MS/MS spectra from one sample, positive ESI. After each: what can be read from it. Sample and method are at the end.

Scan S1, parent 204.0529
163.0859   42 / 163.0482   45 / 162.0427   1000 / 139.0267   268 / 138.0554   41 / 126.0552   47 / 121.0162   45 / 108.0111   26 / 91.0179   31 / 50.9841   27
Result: C8H11KN3O+; most likely C8H11N3O as [M+K]+. No structure assigned. This ion alone may not settle the call. (p = 0.89). RT 6.7 min.
Peak formulas, by exact mass: 162.0427 C6H9KN3+ (loss of C2H2O); 139.0267 C4H8KN2O+ (loss of C4H3N); 121.0162 C4H6KN2+ (loss of C4H5NO)

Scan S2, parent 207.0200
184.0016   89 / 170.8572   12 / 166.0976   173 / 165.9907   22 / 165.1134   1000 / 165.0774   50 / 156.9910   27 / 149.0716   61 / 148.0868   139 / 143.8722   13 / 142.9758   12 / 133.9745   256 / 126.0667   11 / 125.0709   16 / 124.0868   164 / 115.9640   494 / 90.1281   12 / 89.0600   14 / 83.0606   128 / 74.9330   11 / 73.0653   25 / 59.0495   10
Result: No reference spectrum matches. No formula scored well. RT 6.7 min.

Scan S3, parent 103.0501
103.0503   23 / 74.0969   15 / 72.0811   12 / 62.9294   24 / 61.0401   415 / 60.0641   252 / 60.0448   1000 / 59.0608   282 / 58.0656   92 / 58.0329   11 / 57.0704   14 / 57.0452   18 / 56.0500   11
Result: [M+H]+ of C3H6N2O2, probably Acetylurea, CC(=O)NC(N)=O. (p = 0.79). RT 6.8 min.
Peak formulas, by exact mass: 103.0503 precursor; 60.0448 C2H6NO+ (loss of HNCO); 59.0608 C2H7N2+ (loss of CO2)
Candidates for C3H6N2O2 [M+H]+, with the chance of each: Acetylurea, CC(=O)NC(N)=O (79%); none of these (21%)

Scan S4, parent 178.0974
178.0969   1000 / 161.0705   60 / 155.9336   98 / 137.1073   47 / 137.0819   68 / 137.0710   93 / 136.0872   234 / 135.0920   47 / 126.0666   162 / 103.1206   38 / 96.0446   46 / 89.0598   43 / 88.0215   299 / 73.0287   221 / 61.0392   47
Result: Tentative composition C9H12N3O+. RT 6.8 min.

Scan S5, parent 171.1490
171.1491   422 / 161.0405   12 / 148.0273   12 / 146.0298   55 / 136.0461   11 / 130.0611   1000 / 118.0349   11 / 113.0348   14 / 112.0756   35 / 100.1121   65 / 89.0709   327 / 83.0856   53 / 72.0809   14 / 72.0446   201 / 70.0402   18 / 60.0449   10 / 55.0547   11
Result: C9H19N2O+; most likely C9H18N2O as [M+H]+. No structure assigned. Much of the strong signal is not assigned to this ion. RT 6.7 min.

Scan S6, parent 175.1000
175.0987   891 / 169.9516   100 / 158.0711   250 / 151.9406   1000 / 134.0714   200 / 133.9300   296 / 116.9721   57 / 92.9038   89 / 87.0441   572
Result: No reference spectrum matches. No formula scored well. RT 6.8 min.

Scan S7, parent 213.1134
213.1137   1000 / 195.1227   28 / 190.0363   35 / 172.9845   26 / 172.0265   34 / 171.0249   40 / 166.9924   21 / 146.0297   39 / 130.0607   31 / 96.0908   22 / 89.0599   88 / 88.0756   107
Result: Tentative composition C12H13N4+. This ion alone may not settle the call. RT 6.8 min.

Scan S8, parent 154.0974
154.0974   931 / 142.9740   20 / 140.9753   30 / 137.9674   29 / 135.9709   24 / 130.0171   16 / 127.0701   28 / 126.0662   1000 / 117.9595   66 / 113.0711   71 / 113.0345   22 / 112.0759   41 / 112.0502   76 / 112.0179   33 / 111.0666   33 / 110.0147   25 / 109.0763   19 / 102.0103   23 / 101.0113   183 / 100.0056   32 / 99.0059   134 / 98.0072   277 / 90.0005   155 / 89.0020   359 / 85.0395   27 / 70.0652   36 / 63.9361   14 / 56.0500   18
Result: C7H12N3O+; most likely C7H11N3O as [M+H]+. No structure assigned. RT 6.7 min.

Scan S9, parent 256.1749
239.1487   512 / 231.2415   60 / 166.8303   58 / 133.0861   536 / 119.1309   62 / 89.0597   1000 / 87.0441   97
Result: [M+NH4]+ of C10H22O6, probably pentaethylene glycol, OCCOCCOCCOCCOCCO. (p = 0.90). RT 6.6 min.
Peak formulas, by exact mass: 239.1487 C10H23O6+ (loss of NH3); 133.0861 C6H13O3+ from *CCOCCOCCO; 89.0597 C4H9O2+ from *CCOCCO; 87.0441 C4H7O2+ (loss of C6H19NO4)
Candidates for C10H22O6 [M+NH4]+, with the chance of each: pentaethylene glycol, OCCOCCOCCOCCOCCO (90%); none of these (10%)

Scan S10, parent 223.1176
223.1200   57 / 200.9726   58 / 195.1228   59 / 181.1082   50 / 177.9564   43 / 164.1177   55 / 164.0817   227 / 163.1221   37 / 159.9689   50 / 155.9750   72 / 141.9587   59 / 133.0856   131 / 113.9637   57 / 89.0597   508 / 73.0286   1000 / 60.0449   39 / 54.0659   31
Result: Tentatively 2-[2-[2-(2-hydroxyethoxy)ethoxy]ethoxy]ethyl formate, O=COCCOCCOCCOCCO (C9H18O6, [M+H]+). This scan alone may not settle the call. (p = 0.58). RT 6.8 min.
Peak formulas, by exact mass: 223.1200 precursor; 195.1228 C8H19O5+ (loss of CO); 133.0856 C6H13O3+ (loss of C3H6O3); 89.0597 C4H9O2+ (loss of C5H10O4); 73.0286 C3H5O2+ (loss of C6H14O4)
Candidates for C9H18O6 [M+H]+, with the chance of each: 2-[2-[2-(2-hydroxyethoxy)ethoxy]ethoxy]ethyl formate, O=COCCOCCOCCOCCO (58%); none of these (42%)

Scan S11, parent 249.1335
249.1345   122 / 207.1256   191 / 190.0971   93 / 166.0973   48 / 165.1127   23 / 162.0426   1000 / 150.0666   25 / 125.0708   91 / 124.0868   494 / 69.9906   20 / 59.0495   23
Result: Tentative composition C12H17N4O2+. This ion alone may not settle the call. (p = 0.75). RT 6.8 min.
Peak formulas, by exact mass: 249.1345 precursor; 190.0971 C10H12N3O+ (loss of C2H5NO); 166.0973 C8H12N3O+ (loss of C4H5NO); 162.0426 C8H6N2O2+•; 125.0708 C6H9N2O+ (loss of C6H8N2O); 124.0868 C6H10N3+ (loss of C6H7NO2)

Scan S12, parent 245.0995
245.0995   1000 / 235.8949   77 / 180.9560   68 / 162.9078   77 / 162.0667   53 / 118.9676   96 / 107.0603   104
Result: The ion is C9H18NaO6+. This ion alone may not settle the call. RT 6.6 min.

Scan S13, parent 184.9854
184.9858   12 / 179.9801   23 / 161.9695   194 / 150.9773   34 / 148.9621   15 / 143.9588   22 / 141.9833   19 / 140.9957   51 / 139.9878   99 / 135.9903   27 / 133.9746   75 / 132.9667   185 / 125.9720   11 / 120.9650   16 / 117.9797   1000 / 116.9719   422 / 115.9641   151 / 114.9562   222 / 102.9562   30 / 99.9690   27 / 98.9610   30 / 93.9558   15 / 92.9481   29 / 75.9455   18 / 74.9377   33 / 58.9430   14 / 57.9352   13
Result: Reads as inorganic or metal-containing ion. (p = 0.80). RT 6.6 min.

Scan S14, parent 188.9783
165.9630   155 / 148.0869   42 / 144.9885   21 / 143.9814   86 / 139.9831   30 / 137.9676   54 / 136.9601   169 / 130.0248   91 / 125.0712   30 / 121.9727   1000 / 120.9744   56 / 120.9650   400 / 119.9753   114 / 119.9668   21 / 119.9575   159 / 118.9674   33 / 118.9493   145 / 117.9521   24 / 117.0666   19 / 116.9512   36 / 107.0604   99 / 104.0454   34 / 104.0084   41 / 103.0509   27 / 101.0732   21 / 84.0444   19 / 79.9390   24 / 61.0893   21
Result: Reads as inorganic or metal-containing ion. (p = 0.80). RT 6.6 min.

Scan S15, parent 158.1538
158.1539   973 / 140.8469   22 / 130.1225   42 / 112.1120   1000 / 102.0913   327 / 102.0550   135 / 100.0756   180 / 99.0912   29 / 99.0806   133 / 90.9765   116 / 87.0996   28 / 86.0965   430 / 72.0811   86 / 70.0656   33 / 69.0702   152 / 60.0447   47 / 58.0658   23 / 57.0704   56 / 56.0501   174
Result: C9H20NO+; most likely C9H19NO as [M+H]+. No structure assigned. (p = 0.83). RT 6.8 min.
Peak formulas, by exact mass: 158.1539 precursor; 130.1225 C7H16NO+ (loss of C2H4); 112.1120 C7H14N+ (loss of C2H6O); 102.0913 C5H12NO+ (loss of C4H8); 100.0756 C5H10NO+ (loss of C4H10); 99.0806 C6H11O+ (loss of C3H9N); 86.0965 C5H12N+ (loss of C4H8O); 72.0811 C4H10N+ (loss of C5H10O); 69.0702 C5H9+ (loss of C4H11NO); 60.0447 C2H6NO+ (loss of C7H14); 57.0704 C4H9+ (loss of C5H11NO); 56.0501 C3H6N+ (loss of C6H14O)

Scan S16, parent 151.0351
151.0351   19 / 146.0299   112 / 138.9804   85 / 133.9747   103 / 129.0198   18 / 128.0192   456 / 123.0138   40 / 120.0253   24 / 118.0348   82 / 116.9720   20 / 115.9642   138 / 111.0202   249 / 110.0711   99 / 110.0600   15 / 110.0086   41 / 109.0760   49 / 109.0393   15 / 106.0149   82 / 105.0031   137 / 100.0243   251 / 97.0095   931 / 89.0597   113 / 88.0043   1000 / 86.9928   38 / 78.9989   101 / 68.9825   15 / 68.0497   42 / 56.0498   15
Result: Likely magnesium adduct ion: MgC5H7N2O2+. This scan alone may not settle the call. (p = 0.80). RT 6.6 min.

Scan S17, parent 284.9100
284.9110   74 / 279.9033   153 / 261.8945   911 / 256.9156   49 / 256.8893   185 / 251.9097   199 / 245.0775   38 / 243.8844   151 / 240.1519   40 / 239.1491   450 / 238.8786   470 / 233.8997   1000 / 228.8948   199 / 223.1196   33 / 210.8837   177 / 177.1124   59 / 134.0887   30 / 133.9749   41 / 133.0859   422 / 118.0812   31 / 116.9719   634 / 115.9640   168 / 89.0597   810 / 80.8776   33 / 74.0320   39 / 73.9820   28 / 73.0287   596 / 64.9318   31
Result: Reads as inorganic or metal-containing ion. (p = 0.80). RT 6.7 min.

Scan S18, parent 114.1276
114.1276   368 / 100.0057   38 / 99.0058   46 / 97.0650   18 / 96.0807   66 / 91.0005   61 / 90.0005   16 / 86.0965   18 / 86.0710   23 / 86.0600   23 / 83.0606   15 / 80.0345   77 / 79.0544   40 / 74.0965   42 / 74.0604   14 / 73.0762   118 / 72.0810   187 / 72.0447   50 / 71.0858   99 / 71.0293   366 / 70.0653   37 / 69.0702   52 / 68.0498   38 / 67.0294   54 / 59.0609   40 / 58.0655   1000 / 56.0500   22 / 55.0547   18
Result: C7H16N+; most likely C7H15N as [M+H]+. No structure assigned. (p = 0.84). RT 6.8 min.
Peak formulas, by exact mass: 114.1276 precursor; 74.0965 C4H12N+ (loss of C3H4); 72.0810 C4H10N+ (loss of C3H6); 71.0858 C5H11+ (loss of C2H5N); 69.0702 C5H9+ (loss of C2H7N); 58.0655 C3H8N+ (loss of C4H8)

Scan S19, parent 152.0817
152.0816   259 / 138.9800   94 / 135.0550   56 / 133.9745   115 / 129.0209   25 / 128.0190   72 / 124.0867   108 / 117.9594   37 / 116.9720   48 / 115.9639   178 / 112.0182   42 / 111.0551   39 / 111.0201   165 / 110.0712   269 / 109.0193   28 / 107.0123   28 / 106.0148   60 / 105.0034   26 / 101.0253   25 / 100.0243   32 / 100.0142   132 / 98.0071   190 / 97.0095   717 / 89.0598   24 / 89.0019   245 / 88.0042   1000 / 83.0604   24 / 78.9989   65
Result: Tentative composition C7H10N3O+. Much of the strong signal is not assigned to this ion. RT 6.8 min.

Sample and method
Source given for the study: environmental samples
Acquired on: Q Exactive
Preparation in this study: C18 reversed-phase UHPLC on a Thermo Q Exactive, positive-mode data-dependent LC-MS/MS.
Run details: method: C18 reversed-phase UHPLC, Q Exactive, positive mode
Study: EMP 500 Metabolomics
